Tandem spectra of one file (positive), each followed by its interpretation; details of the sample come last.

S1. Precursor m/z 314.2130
(175.063,100)
(186.059,44)
(314.214,40) [C20H28NO2+ (precursor)]
(146.061,28) [C9H8NO+]
(174.057,25)
(188.070,24) [C11H10NO2+]
(187.059,21)
(128.051,16) [C9H6N+]
(298.335,13)
(124.970,13)
(201.076,13)
(158.097,13) [C11H12N+]
(200.068,12)
(149.069,12)
(189.094,12)
(204.174,12) [C14H22N+]
(148.087,12)
(157.051,12)
Best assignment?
Ion C20H28NO2+, likely [M+H]+ of C20H27NO2; structure open. Likely class: Quinolines and derivatives. Observed at 12.1 min.

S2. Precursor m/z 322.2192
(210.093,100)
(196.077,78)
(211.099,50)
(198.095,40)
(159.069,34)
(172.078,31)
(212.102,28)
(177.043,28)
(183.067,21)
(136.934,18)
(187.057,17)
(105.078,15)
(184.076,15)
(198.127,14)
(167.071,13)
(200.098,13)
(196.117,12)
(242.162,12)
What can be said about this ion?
Ion formula probably C22H28NO+. A better scan would help confirm this. Observed at 7.1 min.

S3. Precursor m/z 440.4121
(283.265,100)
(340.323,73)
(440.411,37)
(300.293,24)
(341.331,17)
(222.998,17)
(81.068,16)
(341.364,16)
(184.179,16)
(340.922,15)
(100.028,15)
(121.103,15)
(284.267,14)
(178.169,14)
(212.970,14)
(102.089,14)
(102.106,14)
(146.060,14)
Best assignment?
Ion formula probably C27H54NO3+. A better scan would help confirm this. Much of the strong signal is not assigned to this ion. Observed at 7.7 min.

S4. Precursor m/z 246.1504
(175.064,100)
(246.149,36) [C15H20NO2+ (precursor)]
(159.070,29)
(147.069,24)
(146.062,21)
(176.067,19)
(133.051,17)
(172.076,16) [C11H10NO+]
(188.079,16)
(130.066,16) [C9H8N+]
(173.082,15)
(104.049,15) [C7H6N+]
(188.070,13) [C11H10NO2+]
(187.056,12)
(159.946,12)
(131.069,10)
(129.065,10)
(202.085,10) [C12H12NO2+]
Which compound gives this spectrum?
Ion formula probably C15H20NO2+. Observed at 5.8 min.

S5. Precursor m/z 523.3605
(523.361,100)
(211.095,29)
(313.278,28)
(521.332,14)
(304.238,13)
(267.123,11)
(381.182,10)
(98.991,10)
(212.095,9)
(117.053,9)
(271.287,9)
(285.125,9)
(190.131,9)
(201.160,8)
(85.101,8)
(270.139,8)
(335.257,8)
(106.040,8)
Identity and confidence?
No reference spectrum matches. No confident formula. By mass alone: 85.101 C6H13+. Observed at 9.1 min.

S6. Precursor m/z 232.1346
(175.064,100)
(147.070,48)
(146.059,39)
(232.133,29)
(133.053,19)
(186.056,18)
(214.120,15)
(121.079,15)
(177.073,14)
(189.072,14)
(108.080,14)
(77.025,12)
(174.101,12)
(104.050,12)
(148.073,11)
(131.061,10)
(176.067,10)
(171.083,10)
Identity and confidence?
Ion C14H18NO2+, likely [M+H]+ of C14H17NO2; structure open. Observed at 11.0 min.

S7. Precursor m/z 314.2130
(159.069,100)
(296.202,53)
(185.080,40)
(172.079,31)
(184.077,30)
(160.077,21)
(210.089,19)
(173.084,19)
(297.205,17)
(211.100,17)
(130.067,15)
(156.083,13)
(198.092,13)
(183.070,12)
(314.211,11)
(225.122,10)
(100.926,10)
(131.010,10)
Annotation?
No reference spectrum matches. No confident formula. Losses from the precursor: H2O to 296.202. Observed at 5.7 min.

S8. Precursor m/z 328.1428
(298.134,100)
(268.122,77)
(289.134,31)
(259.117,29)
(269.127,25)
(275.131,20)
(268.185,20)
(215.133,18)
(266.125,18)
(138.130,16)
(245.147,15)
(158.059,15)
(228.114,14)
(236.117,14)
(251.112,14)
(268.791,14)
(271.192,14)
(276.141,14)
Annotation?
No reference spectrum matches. No confident formula. Losses from the precursor: CH2O to 298.134, C2H4O2 to 268.122. Observed at 5.4 min.

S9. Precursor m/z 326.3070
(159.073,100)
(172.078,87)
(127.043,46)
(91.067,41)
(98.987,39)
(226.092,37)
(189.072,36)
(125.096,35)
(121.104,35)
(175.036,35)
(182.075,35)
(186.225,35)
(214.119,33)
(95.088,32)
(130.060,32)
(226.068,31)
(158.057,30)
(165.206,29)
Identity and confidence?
Ion formula probably C20H40NO2+. Much of the strong signal is not assigned to this ion. Observed at 8.0 min.

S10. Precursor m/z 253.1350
(219.093,100) [C15H11N2+]
(220.100,85)
(235.123,40) [C16H15N2+]
(218.087,12)
(221.103,11)
(192.083,9)
(236.132,8)
(193.093,7)
(205.078,6)
(234.113,6)
(165.070,6) [C13H9+]
(194.082,5)
(196.074,5) [C13H10NO+]
(233.107,4)
(179.078,4)
(116.055,4)
(180.950,4)
(199.101,4)
Best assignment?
Ion formula probably C16H17N2O+. Observed at 5.0 min.

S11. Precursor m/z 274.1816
(159.069,100)
(256.170,40) [C17H22NO+]
(172.078,31)
(257.173,21)
(160.074,20)
(198.092,19)
(184.078,16)
(158.064,13)
(185.082,12)
(186.091,9) [C12H12NO+]
(183.069,9)
(171.069,8)
(130.066,7) [C9H8N+]
(191.056,7)
(199.103,7)
(144.082,6) [C10H10N+]
(92.069,6)
(177.050,5)
Which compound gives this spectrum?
Ion C17H24NO2+, likely [M+H]+ of C17H23NO2; structure open. Likely class: Quinolines and derivatives. Observed at 4.7 min.
Structure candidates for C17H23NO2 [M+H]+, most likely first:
  2-(8-hydroxyoctyl)-1H-quinolin-4-one, O=c1cc(CCCCCCCCO)[nH]c2ccccc12 0.12
  2-heptyl-3-(hydroxymethyl)-1H-quinolin-4-one, CCCCCCCc1[nH]c2ccccc2c(=O)c1CO 0.09
  CC(O)CCCCCCc1cc(=O)c2ccccc2[nH]1 (in silico) 0.03
  none of these 0.76

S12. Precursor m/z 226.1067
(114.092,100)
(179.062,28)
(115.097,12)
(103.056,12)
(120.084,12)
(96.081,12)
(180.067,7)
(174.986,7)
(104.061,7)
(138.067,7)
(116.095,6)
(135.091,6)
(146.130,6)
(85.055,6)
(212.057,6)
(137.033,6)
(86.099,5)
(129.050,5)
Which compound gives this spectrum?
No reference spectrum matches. Tentative formulas, best first: C11H16NO4+, score 0.27. By mass alone: 146.130 C6H16N3O+, 96.081 C6H10N+. Observed at 1.0 min.

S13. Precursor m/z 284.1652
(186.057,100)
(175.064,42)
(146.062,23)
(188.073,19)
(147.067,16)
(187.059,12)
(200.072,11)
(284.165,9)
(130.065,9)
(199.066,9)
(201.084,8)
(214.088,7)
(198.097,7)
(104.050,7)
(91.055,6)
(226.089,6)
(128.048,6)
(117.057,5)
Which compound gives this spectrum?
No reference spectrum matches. No confident formula. By mass alone: 130.065 C9H8N+, 104.050 C7H6N+, 91.055 C7H7+. Observed at 12.4 min.

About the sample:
Organism listed for the study: Homo sapiens
MS platform: maXis
Preparation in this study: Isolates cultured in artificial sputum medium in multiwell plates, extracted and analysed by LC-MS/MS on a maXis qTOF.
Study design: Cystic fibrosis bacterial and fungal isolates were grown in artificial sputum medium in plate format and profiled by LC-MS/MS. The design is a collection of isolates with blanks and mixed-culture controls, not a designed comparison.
Medium: artificial sputum medium
Material: culture
Data set: CF Strains ASM Media
Accession: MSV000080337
